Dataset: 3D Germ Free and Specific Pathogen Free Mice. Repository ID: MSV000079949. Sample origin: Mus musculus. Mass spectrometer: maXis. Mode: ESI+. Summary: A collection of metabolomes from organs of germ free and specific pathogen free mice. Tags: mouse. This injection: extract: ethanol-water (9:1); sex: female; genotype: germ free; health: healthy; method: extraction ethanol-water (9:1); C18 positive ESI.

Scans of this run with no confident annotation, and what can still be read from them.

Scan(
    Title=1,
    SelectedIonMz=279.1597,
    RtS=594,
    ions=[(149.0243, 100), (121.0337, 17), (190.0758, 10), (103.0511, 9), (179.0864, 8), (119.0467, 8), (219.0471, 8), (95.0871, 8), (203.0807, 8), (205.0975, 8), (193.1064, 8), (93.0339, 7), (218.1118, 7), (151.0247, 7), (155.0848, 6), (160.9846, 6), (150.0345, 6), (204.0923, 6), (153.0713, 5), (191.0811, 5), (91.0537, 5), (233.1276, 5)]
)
The ion is C16H23O4+.

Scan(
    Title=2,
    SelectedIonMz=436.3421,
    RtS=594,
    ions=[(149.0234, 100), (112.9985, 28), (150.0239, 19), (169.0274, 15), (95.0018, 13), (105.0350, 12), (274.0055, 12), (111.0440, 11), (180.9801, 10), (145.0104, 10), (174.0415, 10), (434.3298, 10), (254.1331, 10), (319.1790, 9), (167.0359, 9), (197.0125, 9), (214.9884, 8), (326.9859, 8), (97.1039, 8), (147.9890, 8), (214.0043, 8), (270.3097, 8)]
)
Ion formula probably C26H46NO4+.

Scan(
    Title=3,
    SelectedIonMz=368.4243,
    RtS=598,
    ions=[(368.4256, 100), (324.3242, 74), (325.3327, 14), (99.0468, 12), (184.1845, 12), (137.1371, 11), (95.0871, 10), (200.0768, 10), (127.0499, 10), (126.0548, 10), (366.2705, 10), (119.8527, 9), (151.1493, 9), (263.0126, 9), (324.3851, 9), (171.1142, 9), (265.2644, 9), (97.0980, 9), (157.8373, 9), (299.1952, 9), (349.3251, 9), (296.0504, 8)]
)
Ion formula probably C25H54N+. Much of the strong signal is not assigned to this ion.

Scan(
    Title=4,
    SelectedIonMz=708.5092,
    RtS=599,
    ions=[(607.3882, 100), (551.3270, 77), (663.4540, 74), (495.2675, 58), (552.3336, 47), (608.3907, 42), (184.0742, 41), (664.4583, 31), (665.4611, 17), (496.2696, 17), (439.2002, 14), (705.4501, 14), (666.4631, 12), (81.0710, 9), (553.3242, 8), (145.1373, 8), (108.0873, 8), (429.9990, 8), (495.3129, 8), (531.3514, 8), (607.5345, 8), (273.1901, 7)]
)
Mass differences fit C3H6 to 666.4631, C2H7N to 663.4540.

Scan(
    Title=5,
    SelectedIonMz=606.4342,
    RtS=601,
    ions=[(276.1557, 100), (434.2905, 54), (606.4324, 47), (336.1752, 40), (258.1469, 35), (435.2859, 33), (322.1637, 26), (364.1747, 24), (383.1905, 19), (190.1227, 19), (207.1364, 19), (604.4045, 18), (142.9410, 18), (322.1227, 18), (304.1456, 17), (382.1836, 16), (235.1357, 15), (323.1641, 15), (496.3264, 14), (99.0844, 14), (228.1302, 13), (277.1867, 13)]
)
No annotation.

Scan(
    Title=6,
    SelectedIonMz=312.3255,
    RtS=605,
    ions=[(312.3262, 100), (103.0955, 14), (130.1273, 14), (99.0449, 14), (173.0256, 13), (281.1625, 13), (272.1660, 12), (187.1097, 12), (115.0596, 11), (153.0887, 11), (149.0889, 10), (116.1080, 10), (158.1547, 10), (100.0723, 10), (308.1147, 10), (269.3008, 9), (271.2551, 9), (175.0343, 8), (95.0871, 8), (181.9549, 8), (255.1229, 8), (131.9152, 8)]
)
Ion formula probably C20H42NO+.

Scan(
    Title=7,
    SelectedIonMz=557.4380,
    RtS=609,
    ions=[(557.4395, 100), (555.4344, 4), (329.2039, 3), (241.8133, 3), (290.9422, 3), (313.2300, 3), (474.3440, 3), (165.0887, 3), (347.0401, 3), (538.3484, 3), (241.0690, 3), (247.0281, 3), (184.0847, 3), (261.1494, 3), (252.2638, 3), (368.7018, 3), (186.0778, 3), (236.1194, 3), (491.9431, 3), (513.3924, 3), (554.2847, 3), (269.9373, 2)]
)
Ion formula probably C30H62NaO7+. This ion alone may not settle the call.

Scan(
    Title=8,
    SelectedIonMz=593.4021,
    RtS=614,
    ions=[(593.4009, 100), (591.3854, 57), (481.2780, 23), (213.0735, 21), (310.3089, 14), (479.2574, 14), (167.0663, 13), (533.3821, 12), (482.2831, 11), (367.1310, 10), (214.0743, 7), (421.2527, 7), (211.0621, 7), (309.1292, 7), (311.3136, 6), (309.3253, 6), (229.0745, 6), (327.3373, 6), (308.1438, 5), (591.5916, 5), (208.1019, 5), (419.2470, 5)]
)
Ion formula probably C32H58NaO8+. This scan alone may not settle the call.

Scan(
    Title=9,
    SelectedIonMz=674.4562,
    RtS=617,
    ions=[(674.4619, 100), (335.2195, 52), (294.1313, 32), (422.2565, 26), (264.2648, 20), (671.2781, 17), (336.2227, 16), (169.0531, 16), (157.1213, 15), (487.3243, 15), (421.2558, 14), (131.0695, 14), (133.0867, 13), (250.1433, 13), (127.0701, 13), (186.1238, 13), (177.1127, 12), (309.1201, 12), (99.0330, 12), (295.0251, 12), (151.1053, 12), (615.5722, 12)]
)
By mass alone: 133.0867 C6H13O3+. Commonly read as 133.0867 (polyethylene glycol unit), though other structures fit.

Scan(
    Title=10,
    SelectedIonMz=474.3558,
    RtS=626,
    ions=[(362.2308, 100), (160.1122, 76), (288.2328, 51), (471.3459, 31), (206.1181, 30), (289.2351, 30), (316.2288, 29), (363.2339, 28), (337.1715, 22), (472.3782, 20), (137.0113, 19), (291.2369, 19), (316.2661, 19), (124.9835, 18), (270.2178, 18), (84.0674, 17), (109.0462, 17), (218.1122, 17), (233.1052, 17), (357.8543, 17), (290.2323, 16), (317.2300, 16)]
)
The ion is C29H48NO4+. This scan alone may not settle the call.

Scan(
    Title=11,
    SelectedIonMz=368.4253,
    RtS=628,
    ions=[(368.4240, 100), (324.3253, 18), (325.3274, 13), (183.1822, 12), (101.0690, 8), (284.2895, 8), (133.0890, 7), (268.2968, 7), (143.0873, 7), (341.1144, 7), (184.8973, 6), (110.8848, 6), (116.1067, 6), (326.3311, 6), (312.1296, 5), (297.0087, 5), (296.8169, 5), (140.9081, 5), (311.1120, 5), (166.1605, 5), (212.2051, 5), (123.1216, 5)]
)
Ion formula probably C25H54N+.

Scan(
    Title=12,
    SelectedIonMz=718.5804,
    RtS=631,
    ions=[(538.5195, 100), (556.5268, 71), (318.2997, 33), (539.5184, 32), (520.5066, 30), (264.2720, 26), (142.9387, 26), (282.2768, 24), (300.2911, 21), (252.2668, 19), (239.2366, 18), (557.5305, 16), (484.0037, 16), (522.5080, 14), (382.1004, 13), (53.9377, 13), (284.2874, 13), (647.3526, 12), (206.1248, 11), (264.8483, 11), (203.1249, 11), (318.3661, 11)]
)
C40H80NO9+; most likely C40H79NO9 as [M+H]+. No structure assigned.

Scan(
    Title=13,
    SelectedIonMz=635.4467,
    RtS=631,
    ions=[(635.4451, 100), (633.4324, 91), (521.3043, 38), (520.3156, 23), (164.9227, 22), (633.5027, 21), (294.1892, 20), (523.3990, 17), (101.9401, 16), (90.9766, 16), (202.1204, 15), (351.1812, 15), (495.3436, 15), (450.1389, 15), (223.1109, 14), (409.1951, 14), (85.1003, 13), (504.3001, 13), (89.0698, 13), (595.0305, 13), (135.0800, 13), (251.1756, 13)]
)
By mass alone: 85.1003 C6H13+.

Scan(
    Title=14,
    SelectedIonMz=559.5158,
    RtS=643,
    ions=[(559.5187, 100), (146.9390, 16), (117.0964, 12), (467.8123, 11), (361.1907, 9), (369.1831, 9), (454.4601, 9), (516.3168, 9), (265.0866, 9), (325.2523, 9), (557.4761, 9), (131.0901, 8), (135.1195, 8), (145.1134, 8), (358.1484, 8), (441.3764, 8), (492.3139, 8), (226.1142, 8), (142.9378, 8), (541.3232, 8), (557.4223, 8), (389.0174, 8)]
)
Ion formula probably C34H68N2NaO2+. This ion alone may not settle the call.

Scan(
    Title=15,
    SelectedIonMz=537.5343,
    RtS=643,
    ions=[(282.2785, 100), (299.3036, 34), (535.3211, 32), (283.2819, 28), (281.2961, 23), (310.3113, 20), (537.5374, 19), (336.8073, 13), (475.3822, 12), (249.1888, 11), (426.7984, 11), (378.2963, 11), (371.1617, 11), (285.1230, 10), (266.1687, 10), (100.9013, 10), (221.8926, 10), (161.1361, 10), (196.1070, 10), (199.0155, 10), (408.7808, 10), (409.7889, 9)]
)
Ion formula probably C34H69N2O2+.

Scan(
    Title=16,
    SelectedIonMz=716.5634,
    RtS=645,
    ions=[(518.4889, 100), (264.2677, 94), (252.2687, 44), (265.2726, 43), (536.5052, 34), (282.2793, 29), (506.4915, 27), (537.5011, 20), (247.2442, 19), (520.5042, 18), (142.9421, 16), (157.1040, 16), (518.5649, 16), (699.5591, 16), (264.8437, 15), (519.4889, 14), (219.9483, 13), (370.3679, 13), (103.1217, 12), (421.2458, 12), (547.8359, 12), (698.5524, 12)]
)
The ion is C40H78NO9+. This scan alone may not settle the call.

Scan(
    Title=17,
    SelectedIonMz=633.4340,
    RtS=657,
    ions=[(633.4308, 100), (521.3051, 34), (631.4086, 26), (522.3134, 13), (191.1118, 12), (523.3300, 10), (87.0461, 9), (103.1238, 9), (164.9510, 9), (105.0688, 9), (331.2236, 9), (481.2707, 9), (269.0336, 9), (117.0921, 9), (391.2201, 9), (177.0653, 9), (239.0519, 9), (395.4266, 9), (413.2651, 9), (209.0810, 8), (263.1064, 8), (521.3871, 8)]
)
Ion formula probably C35H62NaO8+. This scan alone may not settle the call.

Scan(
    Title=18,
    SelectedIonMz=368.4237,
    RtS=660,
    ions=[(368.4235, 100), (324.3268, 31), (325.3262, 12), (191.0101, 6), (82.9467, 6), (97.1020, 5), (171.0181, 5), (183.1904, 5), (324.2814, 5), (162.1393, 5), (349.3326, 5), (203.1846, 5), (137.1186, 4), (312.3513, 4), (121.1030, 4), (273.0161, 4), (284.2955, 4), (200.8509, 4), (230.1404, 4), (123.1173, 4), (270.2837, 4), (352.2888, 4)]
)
Ion formula probably C25H54N+. This scan alone may not settle the call.

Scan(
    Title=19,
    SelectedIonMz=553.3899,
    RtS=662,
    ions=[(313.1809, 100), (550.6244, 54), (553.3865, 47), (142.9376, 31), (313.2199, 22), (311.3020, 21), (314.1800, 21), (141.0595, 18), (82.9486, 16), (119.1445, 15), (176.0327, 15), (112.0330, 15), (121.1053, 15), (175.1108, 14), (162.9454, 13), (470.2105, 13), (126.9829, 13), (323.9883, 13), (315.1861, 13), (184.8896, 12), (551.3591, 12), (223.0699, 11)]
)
Ion formula probably C30H58NaO5S+. This scan alone may not settle the call. Much of the strong signal is not assigned to this ion.

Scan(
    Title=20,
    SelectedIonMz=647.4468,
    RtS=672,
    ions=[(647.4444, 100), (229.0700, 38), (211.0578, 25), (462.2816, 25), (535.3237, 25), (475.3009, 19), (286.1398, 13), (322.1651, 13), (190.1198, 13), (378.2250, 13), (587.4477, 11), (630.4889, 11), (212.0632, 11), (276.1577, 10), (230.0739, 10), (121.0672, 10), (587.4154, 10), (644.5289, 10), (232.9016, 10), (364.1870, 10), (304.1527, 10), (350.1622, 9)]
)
Unknown.

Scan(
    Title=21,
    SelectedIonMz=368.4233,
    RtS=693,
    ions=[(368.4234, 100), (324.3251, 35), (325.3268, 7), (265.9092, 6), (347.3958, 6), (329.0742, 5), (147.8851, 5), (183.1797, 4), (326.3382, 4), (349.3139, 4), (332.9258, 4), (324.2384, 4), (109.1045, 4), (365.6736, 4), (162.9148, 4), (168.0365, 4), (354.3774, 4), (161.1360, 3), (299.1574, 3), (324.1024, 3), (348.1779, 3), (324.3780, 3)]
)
Ion formula probably C25H54N+. This scan alone may not settle the call.

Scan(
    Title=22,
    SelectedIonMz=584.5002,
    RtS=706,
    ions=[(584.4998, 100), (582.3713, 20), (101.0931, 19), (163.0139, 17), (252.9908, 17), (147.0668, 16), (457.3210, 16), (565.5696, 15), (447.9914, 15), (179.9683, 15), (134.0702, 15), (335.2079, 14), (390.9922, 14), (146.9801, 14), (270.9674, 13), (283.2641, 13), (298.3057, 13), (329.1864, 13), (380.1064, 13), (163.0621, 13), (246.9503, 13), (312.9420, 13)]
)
The ion is C36H67NNaO3+. This ion alone may not settle the call. Much of the strong signal is not assigned to this ion.
